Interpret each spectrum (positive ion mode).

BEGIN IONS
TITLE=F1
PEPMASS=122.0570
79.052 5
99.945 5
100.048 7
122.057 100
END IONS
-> Tentative composition C5H9NNaO+. Another ion of the same compound would help confirm this. Elutes at 33 s.

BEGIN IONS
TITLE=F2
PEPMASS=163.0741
91.053 6 C7H7+ loss of C3H4O2
99.018 4
105.032 49 C7H5O+ loss of C3H6O
116.047 6
117.052 11
122.013 5
122.060 6
139.963 5
139.980 5
140.068 7
151.044 9
163.074 100 C10H11O2+ precursor
END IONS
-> Tentative composition C10H11O2+. This scan alone may not settle the call. (p = 0.88). Elutes at 34 s.
Chance of each structure: Benzoylacetone, CC(=O)CC(=O)c1ccccc1 as [M+H]+ 0.30 | 2-hydroxypropyl benzoate, CC(O)COC(=O)c1ccccc1 as [M+H-H2O]+ 0.04 | other 0.66

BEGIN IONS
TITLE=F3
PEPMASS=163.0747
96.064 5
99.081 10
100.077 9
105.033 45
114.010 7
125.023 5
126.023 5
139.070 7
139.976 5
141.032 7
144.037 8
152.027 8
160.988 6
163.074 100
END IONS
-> Tentative composition C10H11O2+. Elutes at 37 s.

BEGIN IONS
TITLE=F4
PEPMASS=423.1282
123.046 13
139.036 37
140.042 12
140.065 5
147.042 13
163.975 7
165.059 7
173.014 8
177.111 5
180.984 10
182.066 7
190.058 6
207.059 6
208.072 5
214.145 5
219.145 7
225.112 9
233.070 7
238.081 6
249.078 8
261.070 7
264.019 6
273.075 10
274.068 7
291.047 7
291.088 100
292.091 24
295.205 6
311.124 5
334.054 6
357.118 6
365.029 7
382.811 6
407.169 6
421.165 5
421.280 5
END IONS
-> Ion formula C20H23O10+; adduct and structure open. Elutes at 42 s.

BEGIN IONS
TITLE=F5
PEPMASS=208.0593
105.032 6
138.969 2
144.044 7 C9H6NO+ loss of CH2O2 + H2O
148.040 2
155.073 3
156.978 3
161.065 2
161.949 2
162.054 100 C9H8NO2+ loss of CH2O2
163.058 10
182.076 2
189.096 3
190.049 38 C10H8NO3+ loss of H2O
192.098 2
208.060 17 C10H10NO4+ precursor
END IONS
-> Likely formula C10H9NO4 ([M+H]+, ion C10H10NO4+). This scan alone may not settle the call. (p = 0.91). Elutes at 43 s.

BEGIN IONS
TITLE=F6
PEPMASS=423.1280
123.039 15
139.012 5
139.039 43
140.040 8
147.045 8
154.057 6
161.055 4
169.045 6
180.063 4
199.006 4
207.066 5
211.064 5
211.105 5
213.129 4
224.001 4
229.084 5 C14H13O3+ loss of C6H10O7
239.084 7 C19H11+ loss of CH12O10
242.076 4
249.051 5
254.077 5
261.008 4
273.073 7 C15H13O5+ loss of C5H10O5
288.150 5
289.091 4
290.019 4
290.999 10
291.085 100 C15H15O6+ loss of C5H8O4
292.006 4
293.116 4
296.166 4
349.047 4
354.027 4
355.150 4
359.131 4
407.136 5
421.216 4
END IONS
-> Tentatively Oc1ccc(C2Oc3cc(OC4OCC(O)C(O)C4O)cc(O)c3CC2O)cc1O or a related isomer (C20H22O10, [M+H]+). Class: Flavonoids. (p = 0.58). Elutes at 43 s.
Chance of each structure for C20H22O10 [M+H]+: Oc1ccc(C2Oc3cc(OC4OCC(O)C(O)C4O)cc(O)c3CC2O)cc1O 0.14 | OCC1OC(Oc2cc(O)c3c(c2)OC(c2ccc(O)c(O)c2)C(O)C3)C(O)C1O 0.08 | Oc1cc(O)c2c(c1)OC(c1ccc(O)c(O)c1)C(OC1OCC(O)C(O)C1O)C2 0.06 | OCC1OC(OC2Cc3c(O)cc(O)cc3OC2c2ccc(O)c(O)c2)C(O)C1O 0.04 | other 0.68

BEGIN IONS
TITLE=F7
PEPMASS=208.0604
105.033 4
106.036 2
116.047 2
144.043 7 C9H6NO+ loss of CH2O2 + H2O
148.036 7
152.044 3
154.935 2
161.039 2
162.053 100 C9H8NO2+ loss of CH2O2
162.109 3
163.058 10
180.073 2
190.013 4
190.048 17 C10H8NO3+ loss of H2O
191.054 4
197.043 2
208.060 31 C10H10NO4+ precursor
END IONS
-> Likely formula C10H9NO4 ([M+H]+, ion C10H10NO4+). This scan alone may not settle the call. (p = 0.92). Elutes at 44 s.

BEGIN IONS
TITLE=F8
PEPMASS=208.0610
83.930 3
95.077 2
101.057 2
134.046 3
137.080 2
144.041 5
146.061 6
148.037 3
148.117 3
149.042 2
149.066 2
162.054 100 C9H8NO2+ loss of CH2O2
163.062 5
165.113 3
167.024 3
181.144 2
186.039 3
186.071 3
186.852 3
189.056 2
190.049 42 C10H8NO3+ loss of H2O
208.060 16 C10H10NO4+ precursor
END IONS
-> Likely formula C10H9NO4 ([M+H]+, ion C10H10NO4+). This scan alone may not settle the call. (p = 0.79). Elutes at 46 s.

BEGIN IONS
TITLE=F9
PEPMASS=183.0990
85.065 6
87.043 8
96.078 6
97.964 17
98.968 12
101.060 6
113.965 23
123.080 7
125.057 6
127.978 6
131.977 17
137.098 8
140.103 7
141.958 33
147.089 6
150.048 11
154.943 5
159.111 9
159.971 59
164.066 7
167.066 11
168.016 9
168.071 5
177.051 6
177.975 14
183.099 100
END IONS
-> Reads as inorganic or metal-containing ion. This scan alone may not settle the call. (p = 0.62). Elutes at 49 s.

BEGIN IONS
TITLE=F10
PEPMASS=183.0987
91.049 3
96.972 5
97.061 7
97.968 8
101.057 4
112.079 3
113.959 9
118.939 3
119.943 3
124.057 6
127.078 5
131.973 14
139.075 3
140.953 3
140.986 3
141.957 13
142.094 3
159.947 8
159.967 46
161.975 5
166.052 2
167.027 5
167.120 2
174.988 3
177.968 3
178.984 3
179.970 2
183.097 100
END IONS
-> Reads as inorganic or metal-containing ion. This scan alone may not settle the call. (p = 0.78). Elutes at 49 s.

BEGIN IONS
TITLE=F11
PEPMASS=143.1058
79.056 9
83.082 11
85.064 38 C5H9O+ loss of C3H6O
86.064 9
97.101 25 C7H13+ loss of CH2O2
97.971 6
107.084 28 C8H11+ loss of 2 H2O
113.956 6
115.069 7
115.963 6
125.095 85 C8H13O+ loss of H2O
130.006 7
135.082 7
143.107 100 C8H15O2+ precursor
END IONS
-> Likely formula C8H14O2 ([M+H]+, ion C8H15O2+). This scan alone may not settle the call. (p = 0.70). Elutes at 50 s.

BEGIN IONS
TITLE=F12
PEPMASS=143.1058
81.065 3
83.048 2 C5H7O+ loss of C3H8O
85.026 2
85.061 8
85.940 3
97.029 3
97.100 19 C7H13+ loss of CH2O2
97.968 7
98.100 2
107.084 20 C8H11+ loss of 2 H2O
114.961 3
124.034 3
125.094 57 C8H13O+ loss of H2O
126.099 6
128.003 2
128.039 3
131.023 3
131.974 3
143.106 100 C8H15O2+ precursor
END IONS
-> Ion formula C8H15O2+; adduct and structure open. This scan alone may not settle the call. (p = 0.96). Elutes at 51 s.

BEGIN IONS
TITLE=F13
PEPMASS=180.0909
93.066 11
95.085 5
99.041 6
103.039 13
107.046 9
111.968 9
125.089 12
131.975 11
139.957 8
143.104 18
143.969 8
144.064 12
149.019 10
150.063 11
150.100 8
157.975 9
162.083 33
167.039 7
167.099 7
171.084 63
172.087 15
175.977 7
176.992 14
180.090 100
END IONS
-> No confident match or formula. Elutes at 55 s.

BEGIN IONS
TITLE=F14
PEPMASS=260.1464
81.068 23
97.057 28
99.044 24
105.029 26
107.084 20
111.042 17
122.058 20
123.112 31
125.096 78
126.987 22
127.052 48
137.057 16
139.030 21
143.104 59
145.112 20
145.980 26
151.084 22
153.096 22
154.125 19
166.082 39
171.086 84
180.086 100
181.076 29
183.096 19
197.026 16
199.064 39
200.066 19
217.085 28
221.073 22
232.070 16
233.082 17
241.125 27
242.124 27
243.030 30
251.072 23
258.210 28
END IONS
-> Low-mass fragments fit 171.086 C6H11N4O2+, 107.084 C8H11+. Elutes at 56 s.

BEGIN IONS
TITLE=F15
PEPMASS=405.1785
89.061 10
128.065 7
151.037 7 C8H7O3+
163.075 8 C10H11O2+
173.046 7
181.052 18 C12H7NO+•
184.099 8
199.062 31 C12H9NO2+•
216.036 7
216.105 9
217.014 7
217.071 45 C12H11NO3+•
221.064 7
225.034 9
233.079 9 C13H13O4+ loss of C11H12N2
236.091 7 C12H14NO4+ loss of C12H11N
245.002 11
245.068 100 C16H9N2O+ loss of C8H16O3
246.071 7
247.131 10 C15H19O3+ loss of C9H6N2O
261.127 11 C19H17O+ loss of C5H8N2O3
263.080 63 C16H11N2O2+ loss of C8H14O2
264.083 10
268.957 8
273.032 8
279.127 7
304.001 7
311.108 7
326.195 11
331.059 9
337.103 9
339.143 7
349.098 8
359.173 26 C23H23N2O2+ loss of CH2O2
360.170 12
388.066 7
END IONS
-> Tentative composition C24H25N2O4+. This scan alone may not settle the call. (p = 0.69). Elutes at 56 s.

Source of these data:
Species: Homo sapiens
Instrument: maXis
Material: feces
Study: Danone fermentation study
Keywords: fecal, fermentation, fermented foods
MassIVE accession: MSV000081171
